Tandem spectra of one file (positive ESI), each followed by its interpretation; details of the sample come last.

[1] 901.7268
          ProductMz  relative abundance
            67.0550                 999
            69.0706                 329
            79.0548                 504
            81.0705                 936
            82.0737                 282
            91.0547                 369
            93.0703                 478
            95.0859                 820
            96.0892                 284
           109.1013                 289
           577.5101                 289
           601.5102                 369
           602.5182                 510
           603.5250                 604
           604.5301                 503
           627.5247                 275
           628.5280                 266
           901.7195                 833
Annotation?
Low-mass fragments fit 109.1013 C8H13+, 95.0859 C7H11+, 93.0703 C7H9+, 91.0547 C7H7+, 81.0705 C6H9+, 79.0548 C6H7+, 69.0706 C5H9+, 67.0550 C5H7+. No formula scored well. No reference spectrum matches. The spectrum may be mixed. Retention time: 956 s. CE 40.

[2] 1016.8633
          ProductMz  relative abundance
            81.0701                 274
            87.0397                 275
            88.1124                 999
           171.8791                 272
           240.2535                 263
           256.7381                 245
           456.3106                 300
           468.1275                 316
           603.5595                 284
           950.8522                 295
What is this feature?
Ion formula probably C66H114NO6+. (p = 0.84). Retention time: 956 s. CE 40.
Peak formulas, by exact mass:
m/z 81.0701 C6H9+
m/z 456.3106 C28H42NO4+
m/z 603.5595 C36H75O6+
m/z 950.8522 C62H112NO5+

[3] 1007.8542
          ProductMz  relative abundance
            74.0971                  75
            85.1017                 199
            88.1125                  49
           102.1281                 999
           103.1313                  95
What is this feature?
Low-mass fragments fit 102.1281 C6H16N+, 85.1017 C6H13+, 74.0971 C4H12N+. No formula scored well. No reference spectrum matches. The spectrum may be mixed. Retention time: 956 s. CE 40.

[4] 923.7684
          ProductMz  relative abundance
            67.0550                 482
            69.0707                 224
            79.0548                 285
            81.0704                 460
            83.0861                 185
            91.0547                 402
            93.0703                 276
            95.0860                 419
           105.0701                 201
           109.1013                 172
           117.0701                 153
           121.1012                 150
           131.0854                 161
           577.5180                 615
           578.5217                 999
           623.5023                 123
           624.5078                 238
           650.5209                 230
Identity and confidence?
Ion formula probably C57H104NaO7+. The call may need more than this one scan. (p = 0.64) The spectrum may be mixed. Retention time: 957 s. CE 40.
Peak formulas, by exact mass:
m/z 67.0550 C5H7+
m/z 69.0707 C5H9+
m/z 79.0548 C6H7+
m/z 81.0704 C6H9+
m/z 83.0861 C6H11+
m/z 91.0547 C7H7+
m/z 93.0703 C7H9+
m/z 95.0860 C7H11+
m/z 105.0701 C8H9+
m/z 109.1013 C8H13+
m/z 117.0701 C9H9+
m/z 121.1012 C9H13+
m/z 131.0854 C10H11+
m/z 623.5023 C39H68NaO4+
m/z 624.5078 C39H69NaO4+•

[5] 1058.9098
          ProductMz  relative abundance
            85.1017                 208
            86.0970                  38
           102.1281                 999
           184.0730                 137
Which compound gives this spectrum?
Low-mass fragments fit 102.1281 C6H16N+, 85.1017 C6H13+. No formula scored well. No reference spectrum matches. Retention time: 957 s. CE 40.

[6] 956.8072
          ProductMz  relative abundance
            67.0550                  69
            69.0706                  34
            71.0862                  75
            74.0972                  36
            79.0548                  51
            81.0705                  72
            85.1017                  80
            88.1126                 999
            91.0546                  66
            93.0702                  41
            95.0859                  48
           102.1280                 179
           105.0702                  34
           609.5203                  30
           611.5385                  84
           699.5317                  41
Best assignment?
Ion formula probably C63H106NO5+. Another ion of the same compound would help confirm this. (p = 0.80) The spectrum may be mixed. Retention time: 958 s. CE 40.
Peak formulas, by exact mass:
m/z 67.0550 C5H7+
m/z 71.0862 C5H11+
m/z 79.0548 C6H7+
m/z 81.0705 C6H9+
m/z 85.1017 C6H13+
m/z 88.1126 C5H14N+
m/z 91.0546 C7H7+
m/z 93.0702 C7H9+
m/z 95.0859 C7H11+
m/z 102.1280 C6H16N+
m/z 611.5385 C41H71O3+

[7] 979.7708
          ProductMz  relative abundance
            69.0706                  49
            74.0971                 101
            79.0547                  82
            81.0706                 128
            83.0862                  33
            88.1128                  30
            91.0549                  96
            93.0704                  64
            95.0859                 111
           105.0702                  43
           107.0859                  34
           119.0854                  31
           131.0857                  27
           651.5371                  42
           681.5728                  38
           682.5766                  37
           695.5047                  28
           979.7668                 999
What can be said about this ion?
Low-mass fragments fit 131.0857 C10H11+, 119.0854 C9H11+, 107.0859 C8H11+, 105.0702 C8H9+, 95.0859 C7H11+, 93.0704 C7H9+, 91.0549 C7H7+, 88.1128 C5H14N+, 83.0862 C6H11+, 81.0706 C6H9+, 79.0547 C6H7+, 74.0971 C4H12N+, 69.0706 C5H9+. No formula scored well. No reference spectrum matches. Retention time: 958 s. CE 40.

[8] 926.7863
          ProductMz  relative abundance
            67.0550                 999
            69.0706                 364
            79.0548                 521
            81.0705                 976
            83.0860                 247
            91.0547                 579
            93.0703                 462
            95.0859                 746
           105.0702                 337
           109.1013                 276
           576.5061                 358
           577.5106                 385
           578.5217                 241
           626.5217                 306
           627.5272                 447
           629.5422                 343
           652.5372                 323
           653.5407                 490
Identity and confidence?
Low-mass fragments fit 109.1013 C8H13+, 105.0702 C8H9+, 95.0859 C7H11+, 93.0703 C7H9+, 91.0547 C7H7+, 83.0860 C6H11+, 81.0705 C6H9+, 79.0548 C6H7+, 69.0706 C5H9+, 67.0550 C5H7+. No formula scored well. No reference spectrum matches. The spectrum may be mixed. Retention time: 958 s. CE 40.

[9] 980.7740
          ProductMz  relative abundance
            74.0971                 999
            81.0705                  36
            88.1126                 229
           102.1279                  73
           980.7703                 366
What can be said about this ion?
Ion formula C63H104NaO6+; adduct and structure open. What was isolated is the M+1 isotope of that ion. The spectrum may be mixed. Retention time: 958 s. CE 40.

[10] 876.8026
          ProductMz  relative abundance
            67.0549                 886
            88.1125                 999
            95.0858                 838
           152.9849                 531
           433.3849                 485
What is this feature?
Ion formula probably C55H106NO6+. A better scan would help confirm this. (p = 0.85). Retention time: 958 s. CE 40.
Peak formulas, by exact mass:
m/z 67.0549 C5H7+
m/z 88.1125 C5H14N+
m/z 95.0858 C7H11+
m/z 433.3849 C32H49+

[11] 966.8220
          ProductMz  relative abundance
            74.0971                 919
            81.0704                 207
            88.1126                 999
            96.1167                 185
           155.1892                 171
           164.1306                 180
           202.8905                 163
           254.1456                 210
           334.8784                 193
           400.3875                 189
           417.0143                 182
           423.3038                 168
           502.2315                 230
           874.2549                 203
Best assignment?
Low-mass fragments fit 88.1126 C5H14N+, 81.0704 C6H9+, 74.0971 C4H12N+. No formula scored well. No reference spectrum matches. The spectrum may be mixed. Retention time: 959 s. CE 40.

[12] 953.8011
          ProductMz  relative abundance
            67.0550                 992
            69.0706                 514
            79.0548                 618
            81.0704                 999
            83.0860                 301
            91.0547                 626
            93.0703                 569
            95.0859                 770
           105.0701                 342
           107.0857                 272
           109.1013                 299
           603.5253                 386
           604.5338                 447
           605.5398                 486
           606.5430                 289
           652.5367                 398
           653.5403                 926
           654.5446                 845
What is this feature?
Low-mass fragments fit 109.1013 C8H13+, 107.0857 C8H11+, 105.0701 C8H9+, 95.0859 C7H11+, 93.0703 C7H9+, 91.0547 C7H7+, 83.0860 C6H11+, 81.0704 C6H9+, 79.0548 C6H7+, 69.0706 C5H9+, 67.0550 C5H7+. No formula scored well. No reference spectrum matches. The spectrum may be mixed. Retention time: 959 s. CE 40.

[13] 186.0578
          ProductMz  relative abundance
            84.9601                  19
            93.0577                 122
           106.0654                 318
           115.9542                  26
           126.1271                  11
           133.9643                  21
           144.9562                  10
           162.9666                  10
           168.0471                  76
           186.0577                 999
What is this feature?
Ion formula probably C8H12NO2S+. The call may need more than this one scan. (p = 0.61). Retention time: 960 s. CE 40.
Peak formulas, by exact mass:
m/z 93.0577 C6H7N+•
m/z 106.0654 C7H8N+
m/z 186.0577 precursor

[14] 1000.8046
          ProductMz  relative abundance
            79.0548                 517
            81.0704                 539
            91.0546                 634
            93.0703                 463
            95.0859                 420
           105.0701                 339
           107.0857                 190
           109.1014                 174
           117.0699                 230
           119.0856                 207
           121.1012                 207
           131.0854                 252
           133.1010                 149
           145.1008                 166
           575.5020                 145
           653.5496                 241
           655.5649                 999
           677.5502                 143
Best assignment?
Low-mass fragments fit 145.1008 C11H13+, 133.1010 C10H13+, 131.0854 C10H11+, 121.1012 C9H13+, 119.0856 C9H11+, 117.0699 C9H9+, 109.1014 C8H13+, 107.0857 C8H11+, 105.0701 C8H9+, 95.0859 C7H11+, 93.0703 C7H9+, 91.0546 C7H7+, 81.0704 C6H9+, 79.0548 C6H7+. No formula scored well. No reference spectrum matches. The spectrum may be mixed. Retention time: 960 s. CE 40.

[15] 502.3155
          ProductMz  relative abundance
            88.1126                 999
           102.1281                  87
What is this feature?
Low-mass fragments fit 102.1281 C6H16N+, 88.1126 C5H14N+. Candidate ion formulas, none certain: C29H44NO6+ 0.70. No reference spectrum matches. The spectrum may be mixed. Retention time: 960 s. CE 40.

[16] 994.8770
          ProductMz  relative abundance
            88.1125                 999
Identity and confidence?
Ion formula probably C64H116NO6+. (p = 0.74). Retention time: 961 s. CE 40.

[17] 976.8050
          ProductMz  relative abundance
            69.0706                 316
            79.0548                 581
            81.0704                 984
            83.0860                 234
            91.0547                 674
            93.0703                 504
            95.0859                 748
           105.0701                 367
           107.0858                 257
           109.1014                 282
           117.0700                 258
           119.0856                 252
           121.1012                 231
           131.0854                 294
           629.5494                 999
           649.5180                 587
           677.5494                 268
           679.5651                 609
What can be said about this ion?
Low-mass fragments fit 131.0854 C10H11+, 121.1012 C9H13+, 119.0856 C9H11+, 117.0700 C9H9+, 109.1014 C8H13+, 107.0858 C8H11+, 105.0701 C8H9+, 95.0859 C7H11+, 93.0703 C7H9+, 91.0547 C7H7+, 83.0860 C6H11+, 81.0704 C6H9+, 79.0548 C6H7+, 69.0706 C5H9+. No formula scored well. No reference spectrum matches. The spectrum may be mixed. Retention time: 961 s. CE 40.

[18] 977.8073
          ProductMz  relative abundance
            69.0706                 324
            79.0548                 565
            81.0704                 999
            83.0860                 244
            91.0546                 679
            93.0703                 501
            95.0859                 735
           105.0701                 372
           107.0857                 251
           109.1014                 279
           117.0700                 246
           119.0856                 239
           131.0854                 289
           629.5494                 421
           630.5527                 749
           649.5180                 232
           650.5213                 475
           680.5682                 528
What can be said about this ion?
Low-mass fragments fit 131.0854 C10H11+, 119.0856 C9H11+, 117.0700 C9H9+, 109.1014 C8H13+, 107.0857 C8H11+, 105.0701 C8H9+, 95.0859 C7H11+, 93.0703 C7H9+, 91.0546 C7H7+, 83.0860 C6H11+, 81.0704 C6H9+, 79.0548 C6H7+, 69.0706 C5H9+. No formula scored well. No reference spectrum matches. The spectrum may be mixed. Retention time: 962 s. CE 40.

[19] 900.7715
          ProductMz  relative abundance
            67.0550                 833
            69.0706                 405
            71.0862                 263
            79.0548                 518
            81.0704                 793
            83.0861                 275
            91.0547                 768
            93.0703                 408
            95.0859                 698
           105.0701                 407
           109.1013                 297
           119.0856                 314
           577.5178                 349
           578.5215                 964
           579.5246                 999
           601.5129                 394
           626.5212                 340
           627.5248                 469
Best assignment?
Low-mass fragments fit 119.0856 C9H11+, 109.1013 C8H13+, 105.0701 C8H9+, 95.0859 C7H11+, 93.0703 C7H9+, 91.0547 C7H7+, 83.0861 C6H11+, 81.0704 C6H9+, 79.0548 C6H7+, 71.0862 C5H11+, 69.0706 C5H9+, 67.0550 C5H7+. No formula scored well. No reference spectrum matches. The spectrum may be mixed. Retention time: 962 s. CE 40.

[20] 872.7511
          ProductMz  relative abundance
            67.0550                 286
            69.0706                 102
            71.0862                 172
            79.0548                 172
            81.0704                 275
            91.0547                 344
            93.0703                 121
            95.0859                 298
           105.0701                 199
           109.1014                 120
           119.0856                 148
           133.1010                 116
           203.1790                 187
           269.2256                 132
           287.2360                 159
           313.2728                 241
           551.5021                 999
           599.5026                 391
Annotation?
Low-mass fragments fit 133.1010 C10H13+, 119.0856 C9H11+, 109.1014 C8H13+, 105.0701 C8H9+, 95.0859 C7H11+, 93.0703 C7H9+, 91.0547 C7H7+, 81.0704 C6H9+, 79.0548 C6H7+, 71.0862 C5H11+, 69.0706 C5H9+, 67.0550 C5H7+. No formula scored well. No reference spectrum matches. The spectrum may be mixed. Retention time: 962 s. CE 40.

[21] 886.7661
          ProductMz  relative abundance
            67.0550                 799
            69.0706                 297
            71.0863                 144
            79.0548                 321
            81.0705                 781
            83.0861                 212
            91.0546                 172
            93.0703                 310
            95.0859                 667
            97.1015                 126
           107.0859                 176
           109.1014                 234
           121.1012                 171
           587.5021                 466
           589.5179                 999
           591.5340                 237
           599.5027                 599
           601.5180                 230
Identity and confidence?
Ion formula probably C56H102NO6+. The spectrum may be mixed. Retention time: 962 s. CE 40.

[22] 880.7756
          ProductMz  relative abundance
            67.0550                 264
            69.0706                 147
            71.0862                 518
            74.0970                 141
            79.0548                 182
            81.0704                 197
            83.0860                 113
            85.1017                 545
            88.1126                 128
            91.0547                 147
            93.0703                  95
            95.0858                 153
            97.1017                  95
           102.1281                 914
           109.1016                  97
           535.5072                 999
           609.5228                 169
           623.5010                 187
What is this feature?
Ion formula probably C57H102NO5+. (p = 0.56). Retention time: 962 s. CE 40.
Peak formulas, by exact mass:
m/z 67.0550 C5H7+
m/z 69.0706 C5H9+
m/z 71.0862 C5H11+
m/z 79.0548 C6H7+
m/z 81.0704 C6H9+
m/z 83.0860 C6H11+
m/z 85.1017 C6H13+
m/z 91.0547 C7H7+
m/z 93.0703 C7H9+
m/z 95.0858 C7H11+
m/z 97.1017 C7H13+
m/z 109.1016 C8H13+
m/z 535.5072 C35H67O3+
m/z 609.5228 C41H69O3+

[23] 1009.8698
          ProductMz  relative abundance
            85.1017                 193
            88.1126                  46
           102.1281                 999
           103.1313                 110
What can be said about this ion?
Low-mass fragments fit 102.1281 C6H16N+, 85.1017 C6H13+. No formula scored well. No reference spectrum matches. The spectrum may be mixed. Retention time: 962 s. CE 40.

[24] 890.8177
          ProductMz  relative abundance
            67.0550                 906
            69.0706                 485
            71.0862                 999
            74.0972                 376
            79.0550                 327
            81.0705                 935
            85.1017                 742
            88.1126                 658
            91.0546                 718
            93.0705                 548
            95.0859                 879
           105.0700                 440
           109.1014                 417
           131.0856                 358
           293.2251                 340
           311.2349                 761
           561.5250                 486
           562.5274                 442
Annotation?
Ion formula probably C56H108NO6+. (p = 0.76). Retention time: 964 s. CE 40.
Peak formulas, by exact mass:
m/z 67.0550 C5H7+
m/z 69.0706 C5H9+
m/z 71.0862 C5H11+
m/z 79.0550 C6H7+
m/z 81.0705 C6H9+
m/z 85.1017 C6H13+
m/z 91.0546 C7H7+
m/z 93.0705 C7H9+
m/z 95.0859 C7H11+
m/z 105.0700 C8H9+
m/z 109.1014 C8H13+
m/z 131.0856 C10H11+
m/z 561.5250 C37H69O3+

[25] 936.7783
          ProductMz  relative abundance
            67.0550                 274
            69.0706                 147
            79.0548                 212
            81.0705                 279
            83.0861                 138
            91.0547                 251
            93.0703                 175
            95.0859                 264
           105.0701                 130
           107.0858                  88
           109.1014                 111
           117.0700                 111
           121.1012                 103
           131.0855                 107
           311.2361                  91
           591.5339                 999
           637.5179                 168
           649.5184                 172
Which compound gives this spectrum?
Low-mass fragments fit 131.0855 C10H11+, 121.1012 C9H13+, 117.0700 C9H9+, 109.1014 C8H13+, 107.0858 C8H11+, 105.0701 C8H9+, 95.0859 C7H11+, 93.0703 C7H9+, 91.0547 C7H7+, 83.0861 C6H11+, 81.0705 C6H9+, 79.0548 C6H7+, 69.0706 C5H9+, 67.0550 C5H7+. No formula scored well. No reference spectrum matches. The spectrum may be mixed. Retention time: 964 s. CE 40.

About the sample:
Species: Mus musculus
MS platform: Thermo Q Exactive Plus Orbitrap
Run details: material: heart; time: 3 days post-surgery; method: positive ion mode, reversed phase C18; treatment: transverse aortic constriction; genotype: Fgf21 floxed control (wild type); surgery: TAC
Project: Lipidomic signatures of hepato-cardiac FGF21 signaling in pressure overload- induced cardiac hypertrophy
